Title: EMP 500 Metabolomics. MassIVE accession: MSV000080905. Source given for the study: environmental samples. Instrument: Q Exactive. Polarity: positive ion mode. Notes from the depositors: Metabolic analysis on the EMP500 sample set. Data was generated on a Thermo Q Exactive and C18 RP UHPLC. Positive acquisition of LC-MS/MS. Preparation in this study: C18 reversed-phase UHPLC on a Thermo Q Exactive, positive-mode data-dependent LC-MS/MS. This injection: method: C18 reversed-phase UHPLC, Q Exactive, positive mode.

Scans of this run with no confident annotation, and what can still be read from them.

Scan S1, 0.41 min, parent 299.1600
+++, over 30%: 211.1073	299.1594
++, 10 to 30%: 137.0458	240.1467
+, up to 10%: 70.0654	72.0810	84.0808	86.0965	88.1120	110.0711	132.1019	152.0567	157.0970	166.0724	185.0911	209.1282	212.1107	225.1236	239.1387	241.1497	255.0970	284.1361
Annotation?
Likely formula C14H22N2O5 ([M+H]+, ion C14H23N2O5+).
Peaks: 70.0654: C4H8N+ | 84.0808: C5H10N+ | 86.0965: C5H12N+ | 88.1120: C5H14N+ | 132.1019: C6H14NO2+ | 211.1073: C10H15N2O3+ | 240.1467: C12H20N2O3+• | 255.0970: C11H15N2O5+ | 299.1594: precursor

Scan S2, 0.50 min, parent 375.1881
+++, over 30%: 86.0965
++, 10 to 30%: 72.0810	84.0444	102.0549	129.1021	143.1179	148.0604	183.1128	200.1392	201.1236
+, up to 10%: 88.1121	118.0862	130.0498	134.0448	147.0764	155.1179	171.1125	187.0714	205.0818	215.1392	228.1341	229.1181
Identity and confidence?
Tentatively Leu-Asp-Gln, CC(C)CC(N)C(=O)NC(CC(=O)O)C(=O)NC(CCC(N)=O)C(=O)O or a related isomer (C15H26N4O7, [M+H]+).
Peaks: 72.0810: C4H10N+ | 84.0444: C4H6NO+ | 86.0965: C5H12N+ | 88.1121: C5H14N+ | 102.0549: C4H8NO2+ | 118.0862: C5H12NO2+ | 129.1021: C6H13N2O+ | 130.0498: C5H8NO3+ | 134.0448: C4H8NO4+ | 143.1179: C7H15N2O+ | 147.0764: C5H11N2O3+ | 148.0604: C5H10NO4+ | 155.1179: C8H15N2O+ | 171.1125: C8H15N2O2+ | 183.1128: C9H15N2O2+ | 187.0714: C7H11N2O4+ | 200.1392: C9H18N3O2+ | 201.1236: C9H17N2O3+ | 205.0818: C7H13N2O5+ | 215.1392: C10H19N2O3+ | 228.1341: C10H18N3O3+ | 229.1181: C10H17N2O4+

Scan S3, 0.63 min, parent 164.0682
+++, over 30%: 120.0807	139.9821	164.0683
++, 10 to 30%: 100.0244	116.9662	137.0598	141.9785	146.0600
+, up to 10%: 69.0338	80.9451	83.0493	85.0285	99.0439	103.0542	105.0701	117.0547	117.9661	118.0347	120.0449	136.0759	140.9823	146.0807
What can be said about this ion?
Ion formula C7H11NNaO2+; adduct and structure open. This ion alone may not settle the call.

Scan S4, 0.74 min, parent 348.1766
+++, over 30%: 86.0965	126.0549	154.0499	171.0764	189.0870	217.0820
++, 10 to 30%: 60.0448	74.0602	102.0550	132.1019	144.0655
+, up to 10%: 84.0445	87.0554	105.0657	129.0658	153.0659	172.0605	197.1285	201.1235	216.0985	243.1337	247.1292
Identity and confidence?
Tentatively Ser-Glu-Ile, CCC(C)C(NC(=O)C(CCC(=O)O)NC(=O)C(N)CO)C(=O)O or a related isomer (C14H25N3O7, [M+H]+). Likely class: Carboxylic acids and derivatives.
Peaks: 60.0448: C2H6NO+ | 74.0602: C3H8NO+ | 84.0445: C4H6NO+ | 86.0965: C5H12N+ | 87.0554: C3H7N2O+ | 102.0550: C4H8NO2+ | 105.0657: C3H9N2O2+ | 126.0549: C6H8NO2+ | 129.0658: C5H9N2O2+ | 132.1019: C6H14NO2+ | 144.0655: C6H10NO3+ | 153.0659: C7H9N2O2+ | 154.0499: C7H8NO3+ | 171.0764: C7H11N2O3+ | 172.0605: C7H10NO4+ | 189.0870: C7H13N2O4+ | 197.1285: C10H17N2O2+ | 201.1235: C9H17N2O3+ | 216.0985: C8H14N3O4+ | 217.0820: C8H13N2O5+ | 243.1337: C11H19N2O4+ | 247.1292: C10H19N2O5+
Candidates for C14H25N3O7 [M+H]+, with the chance of each: Ser-Glu-Leu, CC(C)CC(NC(=O)C(CCC(=O)O)NC(=O)C(N)CO)C(=O)O: 0.24 | Ser-Glu-Ile, CCC(C)C(NC(=O)C(CCC(=O)O)NC(=O)C(N)CO)C(=O)O: 0.07 | something else: 0.69

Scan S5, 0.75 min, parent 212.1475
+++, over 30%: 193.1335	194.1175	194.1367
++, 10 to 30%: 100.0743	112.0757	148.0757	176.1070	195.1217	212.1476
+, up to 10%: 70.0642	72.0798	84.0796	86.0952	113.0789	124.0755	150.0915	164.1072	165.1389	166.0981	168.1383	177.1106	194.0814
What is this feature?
Likely formula C11H18N2O2 ([M+H]+, ion C11H19N2O2+). The selected precursor is its M+1 isotope peak.

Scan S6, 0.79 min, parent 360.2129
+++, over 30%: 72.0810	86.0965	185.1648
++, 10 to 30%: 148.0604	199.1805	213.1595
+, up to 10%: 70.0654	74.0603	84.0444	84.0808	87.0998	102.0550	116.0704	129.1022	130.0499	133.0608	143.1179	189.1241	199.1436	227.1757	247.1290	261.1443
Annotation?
Tentatively Leu-Val-Glu, CC(C)CC(N)C(=O)NC(C(=O)NC(CCC(=O)O)C(=O)O)C(C)C or a related isomer (C16H29N3O6, [M+H]+). Likely class: Polypeptides.
Peaks: 72.0810: C4H10N+ | 84.0808: C5H10N+ | 86.0965: C5H12N+ | 148.0604: C5H10NO4+ | 185.1648: C10H21N2O+ | 199.1805: C11H23N2O+ | 213.1595: C11H21N2O2+ | 227.1757: C12H23N2O2+ | 247.1290: C10H19N2O5+ | 261.1443: C11H21N2O5+
Candidates for C16H29N3O6 [M+H]+, with the chance of each: Leu-Val-Glu, CC(C)CC(N)C(=O)NC(C(=O)NC(CCC(=O)O)C(=O)O)C(C)C: 0.08 | Val-Leu-Glu, CC(C)CC(NC(=O)C(N)C(C)C)C(=O)NC(CCC(=O)O)C(=O)O: 0.06 | something else: 0.86

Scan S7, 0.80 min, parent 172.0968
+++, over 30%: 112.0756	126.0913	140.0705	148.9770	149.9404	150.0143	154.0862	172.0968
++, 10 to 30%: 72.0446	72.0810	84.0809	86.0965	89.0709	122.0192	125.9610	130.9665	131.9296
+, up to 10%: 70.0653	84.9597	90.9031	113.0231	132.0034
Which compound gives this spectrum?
Likely formula C8H13NO3 ([M+H]+, ion C8H14NO3+).
Peaks: 70.0653: C4H8N+ | 72.0446: C3H6NO+ | 72.0810: C4H10N+ | 84.0809: C5H10N+ | 86.0965: C5H12N+ | 112.0756: C6H10NO+ | 113.0231: C5H5O3+ | 126.0913: C7H12NO+ | 140.0705: C7H10NO2+ | 154.0862: C8H12NO2+ | 172.0968: precursor

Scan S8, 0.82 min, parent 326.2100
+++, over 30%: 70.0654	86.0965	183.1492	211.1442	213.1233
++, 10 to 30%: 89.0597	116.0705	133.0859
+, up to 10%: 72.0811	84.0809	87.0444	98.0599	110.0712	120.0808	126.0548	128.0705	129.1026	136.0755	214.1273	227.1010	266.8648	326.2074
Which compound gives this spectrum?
Likely formula C16H27N3O4 ([M+H]+, ion C16H28N3O4+).
Peaks: 70.0654: C4H8N+ | 72.0811: C4H10N+ | 84.0809: C5H10N+ | 86.0965: C5H12N+ | 87.0444: C4H7O2+ | 98.0599: C5H8NO+ | 110.0712: C5H8N3+ | 116.0705: C5H10NO2+ | 120.0808: C8H10N+ | 126.0548: C6H8NO2+ | 128.0705: C6H10NO2+ | 129.1026: C6H13N2O+ | 183.1492: C10H19N2O+ | 211.1442: C11H19N2O2+ | 213.1233: C10H17N2O3+ | 326.2074: precursor
Candidates for C16H27N3O4 [M+H]+, with the chance of each: Ile-Pro-Pro, CCC(C)C(N)C(=O)N1CCCC1C(=O)N1CCCC1C(=O)O: 0.18 | Leu-Pro-Pro, CC(C)CC(N)C(=O)N1CCCC1C(=O)N1CCCC1C(=O)O: 0.11 | something else: 0.71

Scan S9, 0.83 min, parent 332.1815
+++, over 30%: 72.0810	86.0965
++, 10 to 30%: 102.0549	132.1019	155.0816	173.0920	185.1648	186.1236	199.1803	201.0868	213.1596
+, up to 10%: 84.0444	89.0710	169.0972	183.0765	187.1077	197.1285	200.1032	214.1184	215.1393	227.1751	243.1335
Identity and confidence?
Likely formula C14H25N3O6 ([M+H]+, ion C14H26N3O6+).
Peaks: 72.0810: C4H10N+ | 84.0444: C4H6NO+ | 86.0965: C5H12N+ | 89.0710: C3H9N2O+ | 102.0549: C4H8NO2+ | 132.1019: C6H14NO2+ | 155.0816: C7H11N2O2+ | 173.0920: C7H13N2O3+ | 183.0765: C8H11N2O3+ | 185.1648: C10H21N2O+ | 186.1236: C8H16N3O2+ | 187.1077: C8H15N2O3+ | 199.1803: C11H23N2O+ | 200.1032: C8H14N3O3+ | 201.0868: C8H13N2O4+ | 213.1596: C11H21N2O2+ | 227.1751: C12H23N2O2+ | 243.1335: C11H19N2O4+

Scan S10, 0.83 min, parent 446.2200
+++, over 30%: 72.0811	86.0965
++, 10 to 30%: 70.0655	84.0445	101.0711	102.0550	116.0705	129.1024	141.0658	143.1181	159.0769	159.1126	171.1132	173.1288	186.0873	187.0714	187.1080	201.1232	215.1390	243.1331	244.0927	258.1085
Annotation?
Low-mass fragments fit 143.1181 C7H15N2O+, 141.0658 C6H9N2O2+, 129.1024 C6H13N2O+, 116.0705 C5H10NO2+, 102.0550 C4H8NO2+, 101.0711 C4H9N2O+, 86.0965 C5H12N+, 84.0445 C4H6NO+, 72.0811 C4H10N+, 70.0655 C4H8N+. Often a marker: 86.0965 (leucine or isoleucine immonium), 70.0655 (proline immonium); isomers are possible.

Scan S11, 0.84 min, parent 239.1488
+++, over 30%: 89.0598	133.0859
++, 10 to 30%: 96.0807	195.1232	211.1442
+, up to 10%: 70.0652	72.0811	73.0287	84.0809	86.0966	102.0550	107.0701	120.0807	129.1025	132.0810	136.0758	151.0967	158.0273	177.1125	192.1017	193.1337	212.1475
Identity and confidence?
[M+H]+ of C10H22O6; probably pentaethylene glycol, OCCOCCOCCOCCOCCO or a near isomer. Likely class: Organooxygen compounds.
Peaks: 73.0287: C3H5O2+ | 89.0598: C4H9O2+ | 133.0859: C6H13O3+ | 177.1125: C8H17O4+ | 195.1232: C8H19O5+
Candidates for C10H22O6 [M+H]+, with the chance of each: pentaethylene glycol, OCCOCCOCCOCCOCCO: 0.49 | 2-[2-[1-[2-(2-hydroxyethoxy)ethoxy]ethoxy]ethoxy]ethanol, CC(OCCOCCO)OCCOCCO: 0.04 | 4-[2-[2-(2-hydroxyethoxy)ethoxy]ethoxy]butane-1,3-diol, OCCOCCOCCOCC(O)CCO: 0.04 | something else: 0.43

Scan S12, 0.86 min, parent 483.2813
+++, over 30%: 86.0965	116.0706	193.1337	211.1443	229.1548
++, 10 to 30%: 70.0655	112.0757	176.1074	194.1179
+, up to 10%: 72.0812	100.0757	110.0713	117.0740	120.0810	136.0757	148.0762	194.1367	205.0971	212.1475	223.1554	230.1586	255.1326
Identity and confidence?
Low-mass fragments fit 120.0810 C8H10N+, 116.0706 C5H10NO2+, 112.0757 C6H10NO+, 100.0757 C5H10NO+, 86.0965 C5H12N+, 72.0812 C4H10N+, 70.0655 C4H8N+. Often a marker: 86.0965 (leucine or isoleucine immonium), 70.0655 (proline immonium); isomers are possible. Candidate ion formulas, none certain: C23H39N4O7+ (score 0.13, explains 94%).

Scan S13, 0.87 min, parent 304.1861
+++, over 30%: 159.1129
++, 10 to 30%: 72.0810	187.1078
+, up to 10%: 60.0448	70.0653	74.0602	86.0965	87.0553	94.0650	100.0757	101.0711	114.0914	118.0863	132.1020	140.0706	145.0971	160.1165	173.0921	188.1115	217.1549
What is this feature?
Tentatively Ser-Val-Val, CC(C)C(NC(=O)C(NC(=O)C(N)CO)C(C)C)C(=O)O or a related isomer (C13H25N3O5, [M+H]+).
Peaks: 60.0448: C2H6NO+ | 72.0810: C4H10N+ | 86.0965: C5H12N+ | 87.0553: C3H7N2O+ | 114.0914: C6H12NO+ | 140.0706: C7H10NO2+ | 145.0971: C6H13N2O2+ | 159.1129: C7H15N2O2+ | 173.0921: C7H13N2O3+ | 187.1078: C8H15N2O3+
Candidates for C13H25N3O5 [M+H]+, with the chance of each: Ser-Val-Val, CC(C)C(NC(=O)C(NC(=O)C(N)CO)C(C)C)C(=O)O: 0.65 | something else: 0.35

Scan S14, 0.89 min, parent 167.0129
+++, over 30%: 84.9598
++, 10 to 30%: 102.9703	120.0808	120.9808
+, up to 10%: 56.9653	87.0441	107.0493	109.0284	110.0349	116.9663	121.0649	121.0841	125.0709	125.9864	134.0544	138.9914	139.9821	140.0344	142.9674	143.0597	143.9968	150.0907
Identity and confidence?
Probably not a sample metabolite as such: calcium adduct ion, CaC5H7N2O2+.

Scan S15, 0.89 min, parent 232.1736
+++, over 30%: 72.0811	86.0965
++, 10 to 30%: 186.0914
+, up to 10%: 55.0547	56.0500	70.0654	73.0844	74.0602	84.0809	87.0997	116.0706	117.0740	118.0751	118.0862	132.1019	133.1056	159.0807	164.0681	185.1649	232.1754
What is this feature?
Tentatively ValylIsoleucine, CCC(C)C(NC(=O)C(N)C(C)C)C(=O)O or a related isomer (C11H22N2O3, [M+H]+). The selected precursor is its M+1 isotope peak.

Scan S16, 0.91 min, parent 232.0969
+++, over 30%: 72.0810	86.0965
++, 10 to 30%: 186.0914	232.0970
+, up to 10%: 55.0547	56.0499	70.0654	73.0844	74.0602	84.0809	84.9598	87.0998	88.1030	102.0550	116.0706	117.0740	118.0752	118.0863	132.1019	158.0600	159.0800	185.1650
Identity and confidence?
Ion formula C13H14NO3+; adduct and structure open. A better scan would help confirm this.

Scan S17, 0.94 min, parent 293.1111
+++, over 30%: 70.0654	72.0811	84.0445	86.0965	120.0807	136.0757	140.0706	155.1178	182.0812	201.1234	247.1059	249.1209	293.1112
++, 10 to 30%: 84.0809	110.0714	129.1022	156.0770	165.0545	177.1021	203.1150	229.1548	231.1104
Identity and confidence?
Best ion formula, uncertain: C12H18N2NaO5+.
Peaks: 70.0654: C4H8N+ | 72.0811: C4H10N+ | 84.0445: C4H6NO+ | 84.0809: C5H10N+ | 86.0965: C5H12N+ | 120.0807: C8H10N+ | 129.1022: C6H13N2O+ | 136.0757: C8H10NO+ | 140.0706: C7H10NO2+ | 155.1178: C8H15N2O+ | 165.0545: C9H9O3+ | 177.1021: C10H13N2O+ | 182.0812: C9H12NO3+ | 201.1234: C9H17N2O3+ | 203.1150: C10H16N2NaO+ | 231.1104: C11H16N2NaO2+ | 247.1059: C11H16N2NaO3+ | 249.1209: C11H18N2NaO3+ | 293.1112: precursor

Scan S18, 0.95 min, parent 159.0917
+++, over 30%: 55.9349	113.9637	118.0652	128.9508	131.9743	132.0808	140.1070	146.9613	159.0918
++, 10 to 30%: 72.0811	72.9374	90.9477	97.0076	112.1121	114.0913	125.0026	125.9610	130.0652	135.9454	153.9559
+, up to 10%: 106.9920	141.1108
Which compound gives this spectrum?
Best ion formula, uncertain: C10H11N2+. Some main peaks are unassigned, so the spectrum may be mixed.

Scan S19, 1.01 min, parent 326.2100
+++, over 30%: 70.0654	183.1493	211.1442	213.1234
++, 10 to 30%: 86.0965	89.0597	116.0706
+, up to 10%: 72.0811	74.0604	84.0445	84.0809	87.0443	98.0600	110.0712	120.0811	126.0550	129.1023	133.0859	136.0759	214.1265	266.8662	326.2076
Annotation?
Likely formula C16H27N3O4 ([M+H]+, ion C16H28N3O4+).
Peaks: 70.0654: C4H8N+ | 72.0811: C4H10N+ | 84.0809: C5H10N+ | 86.0965: C5H12N+ | 87.0443: C4H7O2+ | 98.0600: C5H8NO+ | 110.0712: C5H8N3+ | 116.0706: C5H10NO2+ | 120.0811: C8H10N+ | 126.0550: C6H8NO2+ | 129.1023: C6H13N2O+ | 136.0759: C8H10NO+ | 183.1493: C10H19N2O+ | 211.1442: C11H19N2O2+ | 213.1234: C10H17N2O3+ | 326.2076: precursor
Candidates for C16H27N3O4 [M+H]+, with the chance of each: Ile-Pro-Pro, CCC(C)C(N)C(=O)N1CCCC1C(=O)N1CCCC1C(=O)O: 0.18 | Leu-Pro-Pro, CC(C)CC(N)C(=O)N1CCCC1C(=O)N1CCCC1C(=O)O: 0.11 | something else: 0.71

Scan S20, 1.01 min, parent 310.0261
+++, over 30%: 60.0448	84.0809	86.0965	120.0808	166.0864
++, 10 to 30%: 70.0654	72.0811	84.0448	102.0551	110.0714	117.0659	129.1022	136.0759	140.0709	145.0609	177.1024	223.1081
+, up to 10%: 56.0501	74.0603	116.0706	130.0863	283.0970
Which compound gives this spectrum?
Low-mass fragments fit 102.0551 C4H8NO2+, 86.0965 C5H12N+, 84.0809 C5H10N+, 84.0448 C4H6NO+, 74.0603 C3H8NO+, 72.0811 C4H10N+, 70.0654 C4H8N+, 60.0448 C2H6NO+, 56.0501 C3H6N+. Often a marker: 86.0965 (leucine or isoleucine immonium), 84.0809 (lysine or pipecolate immonium), 70.0654 (proline immonium); isomers are possible.

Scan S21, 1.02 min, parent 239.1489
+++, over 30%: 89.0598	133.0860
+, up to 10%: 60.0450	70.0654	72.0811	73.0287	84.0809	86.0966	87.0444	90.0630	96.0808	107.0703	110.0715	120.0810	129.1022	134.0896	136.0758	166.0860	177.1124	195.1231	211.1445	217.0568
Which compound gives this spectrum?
[M+H]+ of C10H22O6; best candidate, uncertain: pentaethylene glycol, OCCOCCOCCOCCOCCO. Likely class: Organooxygen compounds.
Peaks: 73.0287: C3H5O2+ | 89.0598: C4H9O2+ | 107.0703: C4H11O3+ | 133.0860: C6H13O3+ | 195.1231: C8H19O5+
Candidates for C10H22O6 [M+H]+, with the chance of each: pentaethylene glycol, OCCOCCOCCOCCOCCO: 0.62 | something else: 0.38

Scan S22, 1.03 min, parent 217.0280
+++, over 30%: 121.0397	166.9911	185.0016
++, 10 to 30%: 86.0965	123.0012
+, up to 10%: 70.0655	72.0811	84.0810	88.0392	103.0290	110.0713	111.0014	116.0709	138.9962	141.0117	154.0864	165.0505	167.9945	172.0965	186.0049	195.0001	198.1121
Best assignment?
Best ion formula, uncertain: C7H9N2O4S+.
Peaks: 121.0397: C6H5N2O+ | 123.0012: C5H3N2S+ | 141.0117: C5H5N2OS+ | 185.0016: C6H5N2O3S+
